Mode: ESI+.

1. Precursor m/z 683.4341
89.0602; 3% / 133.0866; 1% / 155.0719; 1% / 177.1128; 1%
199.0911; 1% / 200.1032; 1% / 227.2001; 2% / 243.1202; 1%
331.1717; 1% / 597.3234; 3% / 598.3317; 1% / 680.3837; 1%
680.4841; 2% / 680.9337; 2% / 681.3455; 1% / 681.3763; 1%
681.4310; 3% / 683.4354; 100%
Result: Best ion formula, uncertain: C35H64NaO11+. This ion alone may not settle the call. tR 382 s.

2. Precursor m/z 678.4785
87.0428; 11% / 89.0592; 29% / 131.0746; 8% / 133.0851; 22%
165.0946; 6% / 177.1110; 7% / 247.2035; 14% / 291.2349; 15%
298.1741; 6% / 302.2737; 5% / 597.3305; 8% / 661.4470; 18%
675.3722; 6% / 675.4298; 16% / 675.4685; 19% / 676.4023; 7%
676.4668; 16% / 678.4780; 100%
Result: C35H68NO11+; most likely C35H64O11 as [M+NH4]+. No structure assigned. tR 382 s.

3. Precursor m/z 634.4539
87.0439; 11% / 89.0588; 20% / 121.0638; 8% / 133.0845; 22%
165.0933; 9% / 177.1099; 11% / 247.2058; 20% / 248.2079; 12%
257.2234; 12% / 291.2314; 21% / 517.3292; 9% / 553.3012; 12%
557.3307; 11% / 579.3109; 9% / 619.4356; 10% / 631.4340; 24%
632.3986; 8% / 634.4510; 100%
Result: Best ion formula, uncertain: C33H64NO10+. A better scan would help confirm this. tR 382 s.

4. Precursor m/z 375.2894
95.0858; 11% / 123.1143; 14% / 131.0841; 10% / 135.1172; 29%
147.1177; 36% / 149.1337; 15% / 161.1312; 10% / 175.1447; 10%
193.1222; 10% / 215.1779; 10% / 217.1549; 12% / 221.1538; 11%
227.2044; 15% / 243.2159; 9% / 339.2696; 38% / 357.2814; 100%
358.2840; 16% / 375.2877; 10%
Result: The ion is C24H39O3+. A better scan would help confirm this. tR 382 s.

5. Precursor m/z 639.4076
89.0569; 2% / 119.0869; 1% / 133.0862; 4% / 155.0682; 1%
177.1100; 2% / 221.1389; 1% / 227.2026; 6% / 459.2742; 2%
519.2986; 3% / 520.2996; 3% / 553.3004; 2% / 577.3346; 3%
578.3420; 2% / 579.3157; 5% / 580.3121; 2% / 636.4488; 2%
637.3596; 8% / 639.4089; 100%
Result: Best ion formula, uncertain: C33H60NaO10+. A better scan would help confirm this. tR 383 s.

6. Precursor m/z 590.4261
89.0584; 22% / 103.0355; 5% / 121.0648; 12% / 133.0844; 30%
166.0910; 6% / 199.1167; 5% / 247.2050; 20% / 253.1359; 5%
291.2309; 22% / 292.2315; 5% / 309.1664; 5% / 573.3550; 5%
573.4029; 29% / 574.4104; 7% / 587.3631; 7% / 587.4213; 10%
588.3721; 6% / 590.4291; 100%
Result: The ion is C31H60NO9+. A better scan would help confirm this. tR 383 s.

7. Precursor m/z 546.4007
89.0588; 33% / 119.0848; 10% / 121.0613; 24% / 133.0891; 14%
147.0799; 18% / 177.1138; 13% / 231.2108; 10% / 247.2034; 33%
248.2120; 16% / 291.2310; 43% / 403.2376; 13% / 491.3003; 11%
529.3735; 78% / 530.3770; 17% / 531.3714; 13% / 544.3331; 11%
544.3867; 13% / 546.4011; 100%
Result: C29H56NO8+; most likely C29H52O8 as [M+NH4]+. No structure assigned. tR 383 s.
Candidates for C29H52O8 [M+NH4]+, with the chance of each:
- CCCCCCCCCc1ccc(OCCOCCOCCOCCOCCOCCOCCO)cc1, p=0.44
- CCCCCCCCCc1ccccc1OCCOCCOCCOCCOCCOCCOCCO, p=0.04
- something else, p=0.52

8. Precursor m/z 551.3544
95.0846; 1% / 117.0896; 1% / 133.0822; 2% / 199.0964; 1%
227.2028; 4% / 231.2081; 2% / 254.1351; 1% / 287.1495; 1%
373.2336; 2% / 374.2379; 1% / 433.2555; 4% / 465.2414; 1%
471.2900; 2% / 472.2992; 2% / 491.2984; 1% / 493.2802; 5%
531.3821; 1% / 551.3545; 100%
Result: Best ion formula, uncertain: C29H52NaO8+. This ion alone may not settle the call. tR 384 s.

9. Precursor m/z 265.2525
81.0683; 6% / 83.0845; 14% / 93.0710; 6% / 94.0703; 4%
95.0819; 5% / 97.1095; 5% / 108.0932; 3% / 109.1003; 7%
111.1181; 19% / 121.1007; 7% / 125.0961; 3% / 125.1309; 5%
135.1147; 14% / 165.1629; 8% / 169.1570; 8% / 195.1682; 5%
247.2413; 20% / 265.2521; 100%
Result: Best ion formula, uncertain: C18H33O+. A better scan would help confirm this. tR 387 s.

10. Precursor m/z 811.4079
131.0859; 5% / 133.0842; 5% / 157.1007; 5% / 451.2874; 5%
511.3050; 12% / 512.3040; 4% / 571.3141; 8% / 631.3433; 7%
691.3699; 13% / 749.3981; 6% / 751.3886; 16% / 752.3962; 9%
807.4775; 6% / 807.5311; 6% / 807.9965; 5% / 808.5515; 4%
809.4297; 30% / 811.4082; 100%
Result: Best ion formula, uncertain: C41H63O16+. A better scan would help confirm this. tR 388 s.

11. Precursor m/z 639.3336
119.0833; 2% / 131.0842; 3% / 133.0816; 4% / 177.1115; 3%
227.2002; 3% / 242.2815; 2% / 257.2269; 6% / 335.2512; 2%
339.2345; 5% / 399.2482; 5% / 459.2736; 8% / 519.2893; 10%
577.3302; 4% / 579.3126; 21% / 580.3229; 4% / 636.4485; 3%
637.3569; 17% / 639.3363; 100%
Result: Best ion formula, uncertain: C31H52NaO12+. A better scan would help confirm this. tR 389 s.

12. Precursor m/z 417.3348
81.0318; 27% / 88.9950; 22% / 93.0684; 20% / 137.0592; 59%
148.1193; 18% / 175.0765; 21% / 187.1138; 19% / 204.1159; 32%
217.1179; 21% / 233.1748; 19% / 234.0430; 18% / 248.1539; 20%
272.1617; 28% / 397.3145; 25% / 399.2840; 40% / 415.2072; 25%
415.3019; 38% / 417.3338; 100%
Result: Best ion formula, uncertain: C27H45O3+. Some main peaks are unassigned, so the spectrum may be mixed. tR 389 s.

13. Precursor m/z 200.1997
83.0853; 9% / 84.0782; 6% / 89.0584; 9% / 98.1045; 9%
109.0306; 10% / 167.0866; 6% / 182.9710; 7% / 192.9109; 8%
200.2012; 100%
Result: The ion is C12H26NO+. A better scan would help confirm this. tR 392 s.

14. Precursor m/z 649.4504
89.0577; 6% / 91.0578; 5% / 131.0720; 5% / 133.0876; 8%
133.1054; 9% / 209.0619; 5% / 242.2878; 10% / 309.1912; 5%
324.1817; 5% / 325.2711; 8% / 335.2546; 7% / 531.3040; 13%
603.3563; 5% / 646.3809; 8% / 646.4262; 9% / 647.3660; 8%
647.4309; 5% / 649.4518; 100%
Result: Best ion formula, uncertain: C32H66NaO11+. A better scan would help confirm this. tR 392 s.

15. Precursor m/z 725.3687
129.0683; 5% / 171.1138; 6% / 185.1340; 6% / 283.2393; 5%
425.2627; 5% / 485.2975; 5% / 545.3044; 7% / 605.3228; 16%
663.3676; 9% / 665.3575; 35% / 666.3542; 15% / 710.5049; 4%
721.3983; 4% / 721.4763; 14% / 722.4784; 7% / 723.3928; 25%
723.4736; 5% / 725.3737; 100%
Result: Best ion formula, uncertain: C35H58NaO14+. A better scan would help confirm this. tR 393 s.

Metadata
Organism: Homo sapiens
MS platform: maXis
Study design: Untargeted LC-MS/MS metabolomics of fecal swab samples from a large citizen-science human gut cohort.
Material: feces
Clinical group: unhealthy (not otherwise specified)
Extract: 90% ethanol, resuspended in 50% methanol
Data set: AmericanGut3K dataset
Tags: Fecal
MassIVE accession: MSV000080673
